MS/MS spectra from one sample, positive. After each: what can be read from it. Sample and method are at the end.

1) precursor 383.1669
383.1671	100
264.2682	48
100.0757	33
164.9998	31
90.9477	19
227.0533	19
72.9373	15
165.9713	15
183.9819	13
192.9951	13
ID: Probably not a sample metabolite as such: iron adduct ion, FeC14H35N2O4S+. Estimated probability 0.77. Eluted at 5.7 min.

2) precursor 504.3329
197.0812	100	C10H13O4+
95.0855	18	C7H11+
81.0700	13	C6H9+
109.1013	13	C8H13+
198.0845	12
123.1169	10	C9H15+
237.1117	9	C13H17O4+
107.0857	8	C8H11+
121.1013	7	C9H13+
231.1017	7	C14H15O3+
ID: Ion C29H46NO6+, likely [M+NH4]+ of C29H42O6; structure open. Estimated probability 0.89. Eluted at 5.7 min.

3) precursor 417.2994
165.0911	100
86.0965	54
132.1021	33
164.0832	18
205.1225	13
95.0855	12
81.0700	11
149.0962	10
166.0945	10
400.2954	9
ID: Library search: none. No confident formula. Fragments with one fitting formula: 95.0855 C7H11+, 86.0965 C5H12N+, 81.0700 C6H9+. Eluted at 5.7 min.

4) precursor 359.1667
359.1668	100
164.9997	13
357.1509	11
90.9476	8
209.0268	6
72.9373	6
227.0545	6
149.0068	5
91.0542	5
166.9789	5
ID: Probably not a sample metabolite as such: iron adduct ion, FeC17H34NOCl+. Estimated probability 0.74. Eluted at 5.7 min.

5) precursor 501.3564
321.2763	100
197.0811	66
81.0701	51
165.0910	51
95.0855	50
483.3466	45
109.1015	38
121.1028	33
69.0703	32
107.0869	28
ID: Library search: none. No confident formula. Losses from the precursor: H2O to 483.3466. Fragments with one fitting formula: 109.1015 C8H13+, 95.0855 C7H11+, 81.0701 C6H9+, 69.0703 C5H9+. Eluted at 5.7 min.

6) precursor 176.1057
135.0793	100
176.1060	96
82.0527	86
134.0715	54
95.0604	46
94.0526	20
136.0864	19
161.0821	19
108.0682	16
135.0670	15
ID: Tentative composition C11H14NO+. The call may need more than this one scan. Eluted at 5.7 min.

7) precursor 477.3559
165.0911	100	C10H13O2+
109.1012	33	C8H13+
95.0855	31	C7H11+
81.0700	31	C6H9+
179.0704	26	C10H11O3+
187.0784	25
135.1170	20	C10H15+
123.1169	18	C9H15+
107.0856	17	C8H11+
69.0702	14	C5H9+
ID: Ion C29H49O5+, likely [M+H]+ of C29H48O5; structure open. Likely class: Prenol lipids. Estimated probability 0.85. Eluted at 5.7 min.
Chance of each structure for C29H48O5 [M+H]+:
- 20% CC1=C(C)C(=O)C(CCC(C)(O)CCCC(C)CCCC(C)CCCC(C)C(=O)O)=C(C)C1=O
- 80% none of these

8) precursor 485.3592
485.3593	100	C29H50NaO4+ precursor
321.2759	27	C19H38NaO2+
322.2793	12
165.0912	2	C10H13O2+
197.0810	2	C10H13O4+
323.2821	1
ID: Ion C29H50NaO4+, likely [M+Na]+ of C29H50O4; structure open. Another ion of the same compound would help confirm this. Estimated probability 0.72. Eluted at 5.7 min.

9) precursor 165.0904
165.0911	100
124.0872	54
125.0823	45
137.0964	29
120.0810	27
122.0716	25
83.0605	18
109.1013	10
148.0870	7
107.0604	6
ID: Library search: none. No confident formula. Losses from the precursor: CO to 137.0964. Fragments with one fitting formula: 120.0810 C8H10N+, 109.1013 C8H13+. Eluted at 5.7 min.

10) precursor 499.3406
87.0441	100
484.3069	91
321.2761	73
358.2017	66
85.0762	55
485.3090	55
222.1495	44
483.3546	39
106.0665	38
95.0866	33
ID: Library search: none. No confident formula. Fragments with one fitting formula: 95.0866 C7H11+, 87.0441 C4H7O2+, 85.0762 C4H9N2+. Eluted at 5.7 min.

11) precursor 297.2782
69.0702	100	C5H9+
83.0856	93	C6H11+
247.2418	93	C18H31+ (CH6O2 lost)
135.1170	92	C10H15+
95.0855	86	C7H11+
97.1012	84	C7H13+
81.0700	79	C6H9+
121.1013	79	C9H13+
57.0704	66	C4H9+
149.1326	64	C11H17+
ID: Tentatively the lipid FA 18:1 methyl ester (C19H36O2, [M+H]+). Estimated probability 0.65. Eluted at 5.7 min.

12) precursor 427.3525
165.0910	100	C10H13O2+
69.0702	25	C5H9+
166.0943	12
83.0856	12	C6H11+
205.1224	11	C13H17O2+
149.0961	8	C10H13O+
191.1067	7	C12H15O2+
97.1011	6	C7H13+
163.1117	6	C11H15O+
177.0910	6	C11H13O2+
ID: Ion C29H47O2+, likely [M+H]+ of C29H46O2; structure open. Likely class: Prenol lipids. Estimated probability 0.84. Eluted at 5.8 min.
Chance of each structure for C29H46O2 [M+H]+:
- 49% CC(C)=CCCC(C)=CCCC(C)CCCC1(C)CCc2c(C)c(O)c(C)c(C)c2O1
- 51% none of these

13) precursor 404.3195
120.0810	100	C8H10N+
166.0858	70	C9H12NO2+
165.0911	60	C10H13O2+
164.0833	10	C10H12O2+•
121.0843	9
167.0895	7
95.0855	6	C7H11+
205.1225	5	C13H17O2+
69.0702	4	C5H9+
57.0703	4	C4H9+
ID: [M+H]+ of C25H41NO3; probably Phe-C16:0, CCCCCCCCCCCCCCCC(=O)NC(Cc1ccccc1)C(=O)O or a near isomer. Estimated probability 0.83. Eluted at 5.8 min.
Chance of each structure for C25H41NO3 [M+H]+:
- 83% Phe-C16:0, CCCCCCCCCCCCCCCC(=O)NC(Cc1ccccc1)C(=O)O
- 17% none of these

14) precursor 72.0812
72.0811	100	C4H10N+ precursor
55.0548	21	C4H7+ (NH3 lost)
56.0500	10	C3H6N+ (CH4 lost)
57.0578	6
54.0344	3
55.0184	2
56.0580	1
58.0296	1
70.0659	1
ID: Ion C4H10N+, likely [M+H]+ of C4H9N; structure open. Estimated probability 0.91. Eluted at 5.8 min.
Chance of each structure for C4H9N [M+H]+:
- 26% Pyrrolidine, C1CCNC1
- 8% 3-Buten-1-amine, C=CCCN
- 3% cyclopropyl(methanidyl)azanium, [CH2-][NH2+]C1CC1
- 63% none of these

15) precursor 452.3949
89.0598	100
133.0862	49
57.0704	25	C4H9+
71.0858	24	C5H11+
85.1013	18	C6H13+
239.1487	17	C10H23O6+
435.3684	14	C24H51O6+ (NH3 lost)
85.0763	10
120.0808	8
177.1149	7
ID: Tentatively CCCCCCCCCCCCCCOCCOCCOCCOCCOCCO or a related isomer (C24H50O6, [M+NH4]+). Likely class: Organooxygen compounds. This scan alone may not settle the call. Estimated probability 0.59. Eluted at 5.8 min.
Chance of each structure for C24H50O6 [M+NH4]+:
- 59% CCCCCCCCCCCCCCOCCOCCOCCOCCOCCO
- 41% none of these

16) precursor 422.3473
195.1231	100	C8H19O5+
89.0597	88
73.0287	77	C3H5O2+
71.0858	46	C5H11+
133.0862	42
57.0704	39	C4H9+
165.0910	32	C10H13O2+
85.1020	22	C6H13+
86.0965	19
109.1013	15	C8H13+
ID: Ion C22H48NO6+, likely [M+NH4]+ of C22H44O6; structure open. Likely class: Carboxylic acids and derivatives. Estimated probability 0.89. Eluted at 5.8 min.
Chance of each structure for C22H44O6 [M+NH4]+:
- 20% CCCCCCCCCCCCCOCCOCCOCCOCCOC=O (in silico)
- 80% none of these

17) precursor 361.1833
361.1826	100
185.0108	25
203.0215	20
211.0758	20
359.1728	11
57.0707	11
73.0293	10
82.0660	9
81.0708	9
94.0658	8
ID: Probably not a sample metabolite as such: iron adduct ion, FeC18H31N3O+. This scan alone may not settle the call. Estimated probability 0.55. Eluted at 5.8 min.

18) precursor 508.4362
165.0911	100	C10H13O2+
427.3572	43	C29H47O2+ (C2H11NO2 lost)
428.3606	16
205.1225	12	C13H17O2+
166.0944	12
69.0702	11	C5H9+
83.0857	7	C6H11+
445.3681	6	C29H49O3+ (C2H9NO lost)
149.0963	6	C10H13O+
191.1070	5	C12H15O2+
ID: Ion C31H58NO4+, likely [M+NH4]+ of C31H54O4; structure open. Likely class: Prenol lipids. Estimated probability 0.85. Eluted at 5.8 min.

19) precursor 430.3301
120.0809	100	C8H10N+
166.0859	72	C9H12NO2+
149.0962	50	C10H13O+
165.0912	10	C10H13O2+
121.0843	8
69.0702	7	C5H9+
167.0898	7
119.0858	5	C9H11+
83.0857	5	C6H11+
95.0855	5	C7H11+
ID: Ion C27H44NO3+, likely [M+H]+ of C27H43NO3; structure open. This scan alone may not settle the call. Estimated probability 0.79. Eluted at 5.8 min.

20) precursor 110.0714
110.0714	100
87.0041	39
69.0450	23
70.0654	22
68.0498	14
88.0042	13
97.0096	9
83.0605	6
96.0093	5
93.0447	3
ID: The ion is C5H8N3+. Eluted at 5.8 min.

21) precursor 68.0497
68.0498	100	C4H6N+ precursor
52.0187	2	C3H2N+ (CH4 lost)
66.0341	2
ID: Ion C4H6N+, likely [M+H]+ of C4H5N; structure open. Estimated probability 0.91. Eluted at 5.8 min.
Chance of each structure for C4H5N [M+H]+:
- 12% Pyrrole, c1cc[nH]c1
- 88% none of these

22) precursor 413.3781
149.0962	100	C10H13O+
69.0702	11	C5H9+
150.0995	11
83.0856	6	C6H11+
97.1012	4	C7H13+
111.1168	3
95.0855	3
ID: Ion C29H49O+, likely [M+H]+ of C29H48O; structure open. Likely class: Prenol lipids. Estimated probability 0.76. Eluted at 5.8 min.
Chance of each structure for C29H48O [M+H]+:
- 10% CC(C)=CCCC(C)CCCC(C)CCCC1(C)CCc2c(C)cc(C)c(C)c2O1 (in silico)
- 90% none of these

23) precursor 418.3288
418.3290	100	C26H44NO3+ precursor
120.0810	14	C8H10N+
166.0863	12	C9H12NO2+
337.1825	8
355.1924	8
85.0760	5
86.0965	5	C5H12N+
154.0839	5
132.1021	4	C6H14NO2+
95.0855	4	C7H11+
ID: Tentatively the lipid FA 20:4 amide of leucine (C26H43NO3, [M+H]+). This scan alone may not settle the call. Estimated probability 0.58. Eluted at 5.8 min.

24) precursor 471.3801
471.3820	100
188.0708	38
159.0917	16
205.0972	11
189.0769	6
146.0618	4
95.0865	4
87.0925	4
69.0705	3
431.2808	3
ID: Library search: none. No confident formula. Fragments with one fitting formula: 95.0865 C7H11+, 87.0925 C4H11N2+, 69.0705 C5H9+. Eluted at 5.8 min.

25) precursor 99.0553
99.0553	100	C4H7N2O+ precursor
72.0447	74	C3H6NO+ (HCN lost)
82.0652	51
56.0500	36	C3H6N+ (HNCO lost)
72.0685	22
81.0449	20	C4H5N2+ (H2O lost)
58.0530	20
59.0608	19
57.0452	19	C2H5N2+ (C2H2O lost)
58.0656	15
ID: Ion C4H7N2O+, likely [M+H]+ of C4H6N2O; structure open. Estimated probability 0.90. Eluted at 5.8 min.

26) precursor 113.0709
83.0604	100	C4H7N2+ (CH2O lost)
70.0654	22	C4H8N+ (HNCO lost)
71.0606	20	C3H7N2+ (C2H2O lost)
54.0343	13	C3H4N+ (C2H5NO lost)
96.0807	12
113.0710	9	C5H9N2O+ precursor
70.0528	8
95.0603	8	C5H7N2+ (H2O lost)
97.0760	7
84.0638	6
ID: Ion C5H9N2O+, likely [M+H]+ of C5H8N2O; structure open. Estimated probability 0.78. Eluted at 5.9 min.

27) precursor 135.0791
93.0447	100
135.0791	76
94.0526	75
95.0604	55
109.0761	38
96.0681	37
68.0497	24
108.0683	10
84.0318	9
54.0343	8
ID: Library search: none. No confident formula. Losses from the precursor: HCN to 108.0683. Fragments with one fitting formula: 95.0604 C5H7N2+, 68.0497 C4H6N+. Eluted at 5.9 min.

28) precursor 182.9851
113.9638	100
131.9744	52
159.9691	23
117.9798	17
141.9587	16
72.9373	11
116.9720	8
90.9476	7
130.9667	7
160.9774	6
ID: Reads as inorganic or metal-containing ion. Estimated probability 0.80. Eluted at 5.9 min.

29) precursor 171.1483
171.1490	100	C9H19N2O+ precursor
89.0709	80	C3H9N2O+ (C6H10 lost)
72.0446	56	C3H6NO+ (C6H13N lost)
126.1041	22
59.0608	21	C2H7N2+
154.1338	18
132.0558	18
111.0917	18	C6H11N2+ (C3H8O lost)
113.1074	17	C6H13N2+ (C3H6O lost)
83.0856	15	C6H11+ (C3H8N2O lost)
ID: Ion C9H19N2O+, likely [M+H]+ of C9H18N2O; structure open. Estimated probability 0.88. Eluted at 5.9 min.

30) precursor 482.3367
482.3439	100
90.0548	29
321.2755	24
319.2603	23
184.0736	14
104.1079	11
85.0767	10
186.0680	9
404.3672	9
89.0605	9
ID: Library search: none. No confident formula. Fragments with one fitting formula: 104.1079 C5H14NO+, 90.0548 C3H8NO2+, 89.0605 C4H9O2+, 85.0767 C4H9N2+. Eluted at 5.9 min.

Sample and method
Organism: Mus musculus
MS platform: Q-Exactive
Preparation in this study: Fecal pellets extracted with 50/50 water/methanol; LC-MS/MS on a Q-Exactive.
Sample metadata: material: feces; latitude and longitude as deposited: 32.84 N, 117.26 W; genotype: LDLR knockout; cage: 4; treatment: room air control; extract: 50/50 water/methanol; setting: On counter; medium: high-fat diet; dose: 8 weeks; time: collection 5
Data set: Mouse Fecal Metabolites
Keywords: Mouse, Fecal, Feces
